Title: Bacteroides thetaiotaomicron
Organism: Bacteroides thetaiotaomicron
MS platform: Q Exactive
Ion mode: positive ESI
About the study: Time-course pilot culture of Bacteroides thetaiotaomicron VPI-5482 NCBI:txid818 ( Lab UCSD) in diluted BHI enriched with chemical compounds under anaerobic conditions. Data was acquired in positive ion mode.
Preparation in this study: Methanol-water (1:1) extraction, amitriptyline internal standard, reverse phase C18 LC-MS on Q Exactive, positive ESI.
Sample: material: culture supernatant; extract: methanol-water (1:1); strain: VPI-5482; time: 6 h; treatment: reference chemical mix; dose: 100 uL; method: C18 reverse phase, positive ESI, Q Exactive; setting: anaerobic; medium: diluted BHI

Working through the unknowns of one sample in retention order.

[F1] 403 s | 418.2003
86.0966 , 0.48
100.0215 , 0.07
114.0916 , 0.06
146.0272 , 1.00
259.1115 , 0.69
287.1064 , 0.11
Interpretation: Small ions: 114.0916 C6H12NO+, 86.0966 C5H12N+. Often a marker: 86.0966 (leucine or isoleucine immonium); isomers are possible. No formula scored well. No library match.

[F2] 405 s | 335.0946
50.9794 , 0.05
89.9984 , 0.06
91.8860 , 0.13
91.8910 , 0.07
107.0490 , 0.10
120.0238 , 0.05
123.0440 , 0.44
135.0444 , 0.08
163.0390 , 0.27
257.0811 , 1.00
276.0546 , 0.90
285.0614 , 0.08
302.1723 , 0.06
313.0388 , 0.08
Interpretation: Tentative composition C17H19O5S+. (p = 0.61).
Fragment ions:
  m/z 107.0490 C7H7O+
  m/z 123.0440 C7H7O2+
  m/z 135.0444 C8H7O2+
  m/z 163.0390 C9H7O3+
  m/z 257.0811 C15H13O4+ loss of C2H6OS
Possible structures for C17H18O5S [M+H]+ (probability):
  OCCSC1c2ccc(O)cc2OC(c2ccc(O)cc2)C1O (in silico) 0.16
  other 0.84

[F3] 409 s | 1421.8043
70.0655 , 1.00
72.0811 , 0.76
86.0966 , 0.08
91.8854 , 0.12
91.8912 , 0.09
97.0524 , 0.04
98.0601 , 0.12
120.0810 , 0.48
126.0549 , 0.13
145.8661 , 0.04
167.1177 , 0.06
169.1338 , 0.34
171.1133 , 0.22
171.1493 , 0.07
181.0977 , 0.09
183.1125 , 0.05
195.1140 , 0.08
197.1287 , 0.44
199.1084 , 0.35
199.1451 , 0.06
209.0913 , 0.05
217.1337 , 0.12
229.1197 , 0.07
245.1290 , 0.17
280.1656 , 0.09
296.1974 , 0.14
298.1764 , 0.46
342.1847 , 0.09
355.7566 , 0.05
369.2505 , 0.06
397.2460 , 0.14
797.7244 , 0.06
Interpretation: Small ions: 171.1493 C9H19N2O+, 171.1133 C8H15N2O2+, 169.1338 C9H17N2O+, 167.1177 C9H15N2O+, 126.0549 C6H8NO2+, 120.0810 C8H10N+, 98.0601 C5H8NO+, 86.0966 C5H12N+, 72.0811 C4H10N+, 70.0655 C4H8N+. Often a marker: 120.0810 (phenylalanine immonium), 70.0655 (proline immonium); isomers are possible. No formula scored well. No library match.

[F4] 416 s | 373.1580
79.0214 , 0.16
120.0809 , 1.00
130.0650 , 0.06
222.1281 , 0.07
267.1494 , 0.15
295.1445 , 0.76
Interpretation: Candidate ion formulas, none certain: C20H25N2O3S+ (97% of fragment height). The first would be C20H24N2O3S as [M+H]+. If C20H25N2O3S+: assigned ions: 295.1445 C18H19N2O2+, 267.1494 C17H19N2O+, 222.1281 C16H16N+, 130.0650 C9H8N+, 120.0809 C8H10N+, 79.0214 C2H7OS+. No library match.

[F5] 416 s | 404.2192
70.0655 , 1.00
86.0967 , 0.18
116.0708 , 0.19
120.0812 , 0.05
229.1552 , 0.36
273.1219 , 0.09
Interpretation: Ion C21H30N3O5+, likely [M+H]+ of C21H29N3O5; structure open. (p = 0.72).
Fragment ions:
  m/z 70.0655 C4H8N+
  m/z 86.0967 C5H12N+
  m/z 116.0708 C5H10NO2+
  m/z 120.0812 C8H10N+
  m/z 229.1552 C11H21N2O3+

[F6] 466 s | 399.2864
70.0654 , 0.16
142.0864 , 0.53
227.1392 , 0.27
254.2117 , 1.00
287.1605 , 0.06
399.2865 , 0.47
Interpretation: Tentative composition C21H39N2O5+. (p = 0.60).
Fragment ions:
  m/z 70.0654 C4H8N+
  m/z 142.0864 C7H12NO2+
  m/z 227.1392 C11H19N2O3+
  m/z 254.2117 C15H28NO2+
  m/z 287.1605 C13H23N2O5+
  m/z 399.2865 C21H39N2O5+ precursor

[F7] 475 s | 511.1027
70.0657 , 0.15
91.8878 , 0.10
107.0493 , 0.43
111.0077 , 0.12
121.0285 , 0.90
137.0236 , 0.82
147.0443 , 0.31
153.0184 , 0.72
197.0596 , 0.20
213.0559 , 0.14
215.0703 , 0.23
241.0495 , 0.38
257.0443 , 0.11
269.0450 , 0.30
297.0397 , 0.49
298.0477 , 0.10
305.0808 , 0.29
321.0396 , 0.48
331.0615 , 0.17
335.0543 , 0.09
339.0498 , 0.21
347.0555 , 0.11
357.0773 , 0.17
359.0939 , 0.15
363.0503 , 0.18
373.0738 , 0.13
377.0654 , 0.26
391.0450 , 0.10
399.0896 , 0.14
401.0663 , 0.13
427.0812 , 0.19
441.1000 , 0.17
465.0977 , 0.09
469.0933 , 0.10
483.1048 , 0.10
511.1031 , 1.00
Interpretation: Precursor loses CH2O2 to 465.0977. Small ions: 111.0077 C5H3O3+, 107.0493 C7H7O+, 70.0657 C4H8N+. Often a marker: 70.0657 (proline immonium); isomers are possible. No formula scored well. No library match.

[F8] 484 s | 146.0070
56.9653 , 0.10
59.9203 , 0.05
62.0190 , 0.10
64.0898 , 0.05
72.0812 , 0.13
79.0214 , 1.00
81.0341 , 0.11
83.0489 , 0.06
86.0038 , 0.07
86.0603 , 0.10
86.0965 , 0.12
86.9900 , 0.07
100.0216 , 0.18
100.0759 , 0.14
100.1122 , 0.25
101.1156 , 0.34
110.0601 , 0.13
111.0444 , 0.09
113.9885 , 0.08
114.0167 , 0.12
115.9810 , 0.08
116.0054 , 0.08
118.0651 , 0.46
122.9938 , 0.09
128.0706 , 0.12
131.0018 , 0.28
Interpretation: No formula scored well. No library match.

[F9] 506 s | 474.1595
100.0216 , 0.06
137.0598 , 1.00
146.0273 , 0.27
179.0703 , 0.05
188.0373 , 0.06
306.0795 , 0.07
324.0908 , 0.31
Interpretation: Small ions: 137.0598 C8H9O2+. Candidate ion formulas, none certain: C24H28NO7S+ (90% of fragment height). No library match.

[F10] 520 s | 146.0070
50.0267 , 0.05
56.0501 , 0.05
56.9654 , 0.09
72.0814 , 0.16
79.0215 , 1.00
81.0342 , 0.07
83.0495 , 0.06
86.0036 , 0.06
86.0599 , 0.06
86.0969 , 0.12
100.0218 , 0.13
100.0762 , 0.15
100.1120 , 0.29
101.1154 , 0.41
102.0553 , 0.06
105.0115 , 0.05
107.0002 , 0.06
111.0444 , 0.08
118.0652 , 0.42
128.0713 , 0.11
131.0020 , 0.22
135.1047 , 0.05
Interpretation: No formula scored well. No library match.

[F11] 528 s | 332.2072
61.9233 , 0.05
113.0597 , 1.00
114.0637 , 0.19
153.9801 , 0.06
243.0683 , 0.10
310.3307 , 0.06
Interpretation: Small ions: 113.0597 C6H9O2+. Candidate ion formulas, none certain: C16H30NO6+ (40% of fragment height). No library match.

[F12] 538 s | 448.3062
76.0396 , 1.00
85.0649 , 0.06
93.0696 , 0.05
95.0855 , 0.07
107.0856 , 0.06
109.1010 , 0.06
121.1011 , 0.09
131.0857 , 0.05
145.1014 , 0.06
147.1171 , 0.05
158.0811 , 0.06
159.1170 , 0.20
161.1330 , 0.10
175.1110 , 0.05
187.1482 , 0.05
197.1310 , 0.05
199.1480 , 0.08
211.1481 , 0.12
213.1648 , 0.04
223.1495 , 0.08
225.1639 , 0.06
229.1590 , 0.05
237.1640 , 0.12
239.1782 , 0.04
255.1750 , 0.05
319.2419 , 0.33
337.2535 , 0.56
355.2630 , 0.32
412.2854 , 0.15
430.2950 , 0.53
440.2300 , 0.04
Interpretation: The ion is C26H42NO5+. Likely class: Steroids and steroid derivatives. A better scan would help confirm this. (p = 0.98).
Fragment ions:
  m/z 76.0396 C2H6NO2+
  m/z 85.0649 C5H9O+
  m/z 93.0696 C7H9+
  m/z 95.0855 C7H11+
  m/z 107.0856 C8H11+
  m/z 109.1010 C8H13+
  m/z 121.1011 C9H13+
  m/z 131.0857 C10H11+
  m/z 145.1014 C11H13+
  m/z 147.1171 C11H15+
  m/z 158.0811 C7H12NO3+
  m/z 159.1170 C12H15+
  m/z 161.1330 C12H17+
  m/z 175.1110 C12H15O+
  m/z 187.1482 C14H19+
  m/z 199.1480 C15H19+
  m/z 211.1481 C16H19+
  m/z 213.1648 C16H21+
  m/z 225.1639 C17H21+
  m/z 229.1590 C16H21O+
  m/z 237.1640 C18H21+
  m/z 255.1750 C18H23O+
  m/z 319.2419 C24H31+
  m/z 337.2535 C24H33O+
  m/z 355.2630 C24H35O2+ loss of C2H7NO3
  m/z 412.2854 C26H38NO3+ loss of 2 H2O
  m/z 430.2950 C26H40NO4+ loss of H2O

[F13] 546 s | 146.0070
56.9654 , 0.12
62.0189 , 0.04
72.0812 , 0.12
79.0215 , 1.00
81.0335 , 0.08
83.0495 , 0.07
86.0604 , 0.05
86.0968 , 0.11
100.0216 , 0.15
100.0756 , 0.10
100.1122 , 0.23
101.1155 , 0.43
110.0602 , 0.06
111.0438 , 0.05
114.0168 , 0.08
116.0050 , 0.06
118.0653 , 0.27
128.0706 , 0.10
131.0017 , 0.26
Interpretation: No formula scored well. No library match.

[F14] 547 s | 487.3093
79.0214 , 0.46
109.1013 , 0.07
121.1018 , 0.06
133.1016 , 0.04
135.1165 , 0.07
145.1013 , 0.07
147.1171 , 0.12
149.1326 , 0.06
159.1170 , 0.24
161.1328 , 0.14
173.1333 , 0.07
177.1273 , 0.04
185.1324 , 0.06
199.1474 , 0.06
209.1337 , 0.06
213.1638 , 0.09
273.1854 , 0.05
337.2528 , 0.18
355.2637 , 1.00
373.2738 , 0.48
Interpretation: Candidate ion formulas, none certain: C26H47O6S+ (87% of fragment height). The first would be C26H46O6S as [M+H]+. If C26H47O6S+: assigned ions: 373.2738 C24H37O3+, 355.2637 C24H35O2+, 337.2528 C24H33O+, 213.1638 C16H21+, 209.1337 C16H17+, 199.1474 C15H19+, 185.1324 C14H17+, 177.1273 C12H17O+, 173.1333 C13H17+, 161.1328 C12H17+, 159.1170 C12H15+, 149.1326 C11H17+, 147.1171 C11H15+, 145.1013 C11H13+, 135.1165 C10H15+, 133.1016 C10H13+, 121.1018 C9H13+, 109.1013 C8H13+, 79.0214 C2H7OS+. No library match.

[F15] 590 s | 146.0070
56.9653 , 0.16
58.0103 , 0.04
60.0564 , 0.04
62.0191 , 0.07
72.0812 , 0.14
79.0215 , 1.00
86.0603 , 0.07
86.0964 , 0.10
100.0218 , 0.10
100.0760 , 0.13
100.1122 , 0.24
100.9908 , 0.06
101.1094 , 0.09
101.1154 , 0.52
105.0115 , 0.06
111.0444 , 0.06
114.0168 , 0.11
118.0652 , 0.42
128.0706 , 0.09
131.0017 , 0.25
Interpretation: No formula scored well. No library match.

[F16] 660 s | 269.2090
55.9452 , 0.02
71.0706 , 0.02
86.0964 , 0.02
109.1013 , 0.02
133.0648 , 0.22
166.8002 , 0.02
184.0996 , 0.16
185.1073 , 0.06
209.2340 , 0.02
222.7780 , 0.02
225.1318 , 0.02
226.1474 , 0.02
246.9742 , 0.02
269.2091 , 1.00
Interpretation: No formula scored well. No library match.
